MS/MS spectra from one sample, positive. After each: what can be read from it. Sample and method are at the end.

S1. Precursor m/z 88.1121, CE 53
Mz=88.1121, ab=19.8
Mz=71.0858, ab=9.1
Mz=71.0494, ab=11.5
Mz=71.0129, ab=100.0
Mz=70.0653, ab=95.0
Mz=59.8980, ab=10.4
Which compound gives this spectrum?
Composition C5H14N+; not identified further. The spectrum may be mixed. tR 13.9 min.

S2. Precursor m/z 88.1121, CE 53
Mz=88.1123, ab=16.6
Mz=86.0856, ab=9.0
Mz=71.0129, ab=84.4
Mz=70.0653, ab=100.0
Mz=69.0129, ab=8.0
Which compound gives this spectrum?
Ion formula probably C5H14N+. The spectrum may be mixed. tR 14.3 min.

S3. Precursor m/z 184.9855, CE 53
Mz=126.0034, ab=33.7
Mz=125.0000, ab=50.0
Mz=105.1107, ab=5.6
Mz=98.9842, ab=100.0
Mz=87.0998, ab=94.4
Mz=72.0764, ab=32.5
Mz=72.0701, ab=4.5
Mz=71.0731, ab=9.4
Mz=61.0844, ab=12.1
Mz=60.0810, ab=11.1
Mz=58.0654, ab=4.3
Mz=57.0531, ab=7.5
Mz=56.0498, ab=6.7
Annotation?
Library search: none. No confident formula. Neutral losses: C3H2O3 to 98.9842. The spectrum may be mixed. tR 15.0 min.

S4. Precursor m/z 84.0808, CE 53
Mz=84.0809, ab=100.0, ion=C5H10N+ (precursor)
Mz=61.9785, ab=13.1
Mz=56.0499, ab=31.7, ion=C3H6N+ loss of C2H4
Mz=54.9460, ab=12.5
What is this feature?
Likely formula C5H9N ([M+H]+, ion C5H10N+). The spectrum may be mixed. tR 15.3 min.
Ranked candidates for C5H9N [M+H]+: Pentanenitrile, CCCCC#N 0.33 | 2-Methylbutyronitrile, CCC(C)C#N 0.03 | other 0.64

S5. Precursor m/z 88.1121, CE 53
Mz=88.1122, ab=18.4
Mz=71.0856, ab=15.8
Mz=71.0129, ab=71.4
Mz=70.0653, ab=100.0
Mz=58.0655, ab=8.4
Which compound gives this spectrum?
Composition C5H14N+; not identified further. The spectrum may be mixed. tR 15.4 min.

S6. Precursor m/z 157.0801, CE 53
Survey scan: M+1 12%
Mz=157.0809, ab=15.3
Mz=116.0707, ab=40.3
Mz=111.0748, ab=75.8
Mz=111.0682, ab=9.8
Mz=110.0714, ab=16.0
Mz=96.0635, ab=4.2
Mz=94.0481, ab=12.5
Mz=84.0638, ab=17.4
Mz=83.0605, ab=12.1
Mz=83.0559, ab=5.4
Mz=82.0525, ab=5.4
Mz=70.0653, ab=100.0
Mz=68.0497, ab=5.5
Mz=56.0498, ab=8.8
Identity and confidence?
Tentatively histidine, NC(Cc1c[nH]cn1)C(=O)O (C6H9N3O2, [M+H]+). What was isolated is the M+1 isotope of that ion. tR 16.0 min.

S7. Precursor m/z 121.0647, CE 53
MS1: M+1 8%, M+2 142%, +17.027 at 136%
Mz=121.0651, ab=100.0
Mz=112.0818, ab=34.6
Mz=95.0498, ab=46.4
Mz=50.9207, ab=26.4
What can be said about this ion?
Ion formula probably C8H9O+. tR 17.4 min.

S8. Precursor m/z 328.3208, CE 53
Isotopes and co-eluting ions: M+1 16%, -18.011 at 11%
Mz=328.3207, ab=100.0, ion=C20H42NO2+ (precursor)
Mz=306.8367, ab=6.8
Mz=283.2646, ab=17.2
Mz=172.2250, ab=6.8
Mz=128.8999, ab=6.7
Mz=97.0911, ab=5.8
Mz=92.0074, ab=6.0
Mz=92.0020, ab=13.0
Mz=90.0915, ab=19.1, ion=C4H12NO+
Mz=72.0810, ab=67.4, ion=C4H10N+
Mz=70.0652, ab=15.5, ion=C4H8N+
Mz=69.0783, ab=5.2
Mz=66.0140, ab=5.9
Mz=57.0701, ab=6.5, ion=C4H9+
Mz=57.0646, ab=5.9
What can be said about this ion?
Ion formula probably C20H42NO2+. This spectrum alone may not be enough to confirm it. tR 18.7 min.
Ranked candidates for C20H41NO2 [M+H]+: 1-(dimethylamino)ethyl hexadecanoate, CCCCCCCCCCCCCCCC(=O)OC(C)N(C)C 0.13 | 2-(dimethylamino)ethyl hexadecanoate, CCCCCCCCCCCCCCCC(=O)OCCN(C)C 0.10 | other 0.77

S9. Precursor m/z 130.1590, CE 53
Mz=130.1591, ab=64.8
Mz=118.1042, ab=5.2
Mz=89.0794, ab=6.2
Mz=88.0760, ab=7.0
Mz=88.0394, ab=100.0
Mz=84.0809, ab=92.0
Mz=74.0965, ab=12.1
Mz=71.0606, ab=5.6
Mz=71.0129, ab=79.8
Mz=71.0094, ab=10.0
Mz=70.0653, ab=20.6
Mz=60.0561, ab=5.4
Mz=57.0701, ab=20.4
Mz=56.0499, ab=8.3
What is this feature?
Ion formula probably C8H20N+. Some main peaks are unassigned, so the spectrum may be mixed. The spectrum may be mixed. tR 18.8 min.

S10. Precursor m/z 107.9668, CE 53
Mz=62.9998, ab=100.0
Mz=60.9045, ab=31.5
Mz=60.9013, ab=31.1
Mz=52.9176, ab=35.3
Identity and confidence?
Likely inorganic or metal-containing ion. tR 20.8 min.

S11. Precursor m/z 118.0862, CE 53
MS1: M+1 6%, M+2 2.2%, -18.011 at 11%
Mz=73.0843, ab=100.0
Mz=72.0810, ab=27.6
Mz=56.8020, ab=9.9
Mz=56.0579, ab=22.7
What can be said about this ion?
Composition C5H12NO2+; not identified further. Some main peaks are unassigned, so the spectrum may be mixed. tR 21.5 min.

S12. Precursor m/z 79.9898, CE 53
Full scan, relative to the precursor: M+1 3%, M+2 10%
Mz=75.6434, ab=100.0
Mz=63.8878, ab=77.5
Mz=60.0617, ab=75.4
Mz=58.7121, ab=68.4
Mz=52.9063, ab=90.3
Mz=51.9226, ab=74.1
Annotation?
Likely inorganic or metal-containing ion. tR 21.9 min.

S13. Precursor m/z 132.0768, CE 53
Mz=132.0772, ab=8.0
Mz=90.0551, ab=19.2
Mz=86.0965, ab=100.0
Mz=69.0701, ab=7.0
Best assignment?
Composition C4H10N3O2+; not identified further. Some main peaks are unassigned, so the spectrum may be mixed. The spectrum may be mixed. tR 22.1 min.

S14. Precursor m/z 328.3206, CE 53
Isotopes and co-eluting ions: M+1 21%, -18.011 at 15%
Mz=328.3203, ab=100.0, ion=C20H42NO2+ (precursor)
Mz=291.9609, ab=8.7
Mz=283.2628, ab=16.9, ion=C18H35O2+ loss of C2H7N
Mz=219.0149, ab=8.5
Mz=198.9381, ab=7.8
Mz=168.0908, ab=9.1
Mz=131.1154, ab=8.7
Mz=92.0059, ab=17.2
Mz=92.0004, ab=19.4
Mz=90.0915, ab=18.7, ion=C4H12NO+
Mz=72.0808, ab=85.7, ion=C4H10N+
Mz=70.0655, ab=8.1, ion=C4H8N+
Mz=59.9449, ab=7.3
Mz=57.0702, ab=10.9, ion=C4H9+
Best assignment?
Ion formula probably C20H42NO2+. This spectrum alone may not be enough to confirm it. tR 22.3 min.
Ranked candidates for C20H41NO2 [M+H]+: 1-(dimethylamino)ethyl hexadecanoate, CCCCCCCCCCCCCCCC(=O)OC(C)N(C)C 0.12 | 2-(dimethylamino)ethyl hexadecanoate, CCCCCCCCCCCCCCCC(=O)OCCN(C)C 0.09 | other 0.79

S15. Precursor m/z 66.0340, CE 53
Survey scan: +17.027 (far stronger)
Mz=66.0341, ab=100.0, ion=C4H4N+ (precursor)
Mz=54.4508, ab=3.5
Mz=52.0182, ab=4.2, ion=C3H2N+ loss of CH2
Annotation?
Ion formula probably C4H4N+. This ion alone may not settle the call. tR 22.4 min.

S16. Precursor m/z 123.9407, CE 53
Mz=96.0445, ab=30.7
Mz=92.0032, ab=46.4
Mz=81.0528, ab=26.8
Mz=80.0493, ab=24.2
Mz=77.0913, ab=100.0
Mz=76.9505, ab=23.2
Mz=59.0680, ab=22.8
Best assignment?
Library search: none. No confident formula. The spectrum may be mixed. tR 23.0 min.

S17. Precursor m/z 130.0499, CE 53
Mz=92.0031, ab=6.0
Mz=89.0790, ab=10.8
Mz=88.0395, ab=100.0, ion=C3H6NO2+ loss of C2H2O
Mz=84.0810, ab=59.3
Mz=84.0446, ab=8.1, ion=C4H6NO+ loss of CH2O2
Mz=74.0965, ab=24.5
Mz=71.0129, ab=87.3, ion=C3H3O2+ loss of C2H5NO
Mz=70.0651, ab=12.9
Mz=57.0703, ab=20.4
Mz=56.0501, ab=7.0, ion=C3H6N+ loss of C2H2O3
Mz=54.0403, ab=4.5
Which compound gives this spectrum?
Likely formula C5H7NO3 ([M+H]+, ion C5H8NO3+). The spectrum may be mixed. tR 24.0 min.

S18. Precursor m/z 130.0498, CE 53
Mz=92.0047, ab=4.3
Mz=88.0394, ab=100.0, ion=C3H6NO2+ loss of C2H2O
Mz=84.0810, ab=25.4
Mz=74.0964, ab=8.2
Mz=71.0129, ab=91.0, ion=C3H3O2+ loss of C2H5NO
Mz=60.0559, ab=4.3
Mz=57.0701, ab=12.6
Identity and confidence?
Likely formula C5H7NO3 ([M+H]+, ion C5H8NO3+). The spectrum may be mixed. tR 26.1 min.

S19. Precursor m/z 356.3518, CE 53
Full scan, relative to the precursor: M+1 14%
Mz=356.3524, ab=100.0, ion=C22H46NO2+ (precursor)
Mz=349.3790, ab=7.1
Mz=348.0426, ab=8.0
Mz=316.0954, ab=7.1
Mz=311.2935, ab=10.9
Mz=284.0942, ab=7.5
Mz=276.0342, ab=6.7
Mz=115.0538, ab=6.8
Mz=92.0059, ab=10.7
Mz=92.0007, ab=16.6
Mz=90.0915, ab=14.2, ion=C4H12NO+
Mz=72.0809, ab=68.1, ion=C4H10N+
Annotation?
Composition C22H46NO2+; not identified further. A better scan would help confirm this. tR 28.8 min.
Ranked candidates: 2-(dimethylamino)ethyl octadecanoate, CCCCCCCCCCCCCCCCCC(=O)OCCN(C)C as [M+H]+ 0.22 | 2-hexadecyl-4,4-dimethylmorpholin-4-ium-2-ol, CCCCCCCCCCCCCCCCC1(O)C[N+](C)(C)CCO1 as [M]+ 0.04 | 4-aminobutyl octadecanoate, CCCCCCCCCCCCCCCCCC(=O)OCCCCN as [M+H]+ 0.03 | other 0.71

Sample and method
Acquired on: Thermo Q Exactive Orbitrap
Sample: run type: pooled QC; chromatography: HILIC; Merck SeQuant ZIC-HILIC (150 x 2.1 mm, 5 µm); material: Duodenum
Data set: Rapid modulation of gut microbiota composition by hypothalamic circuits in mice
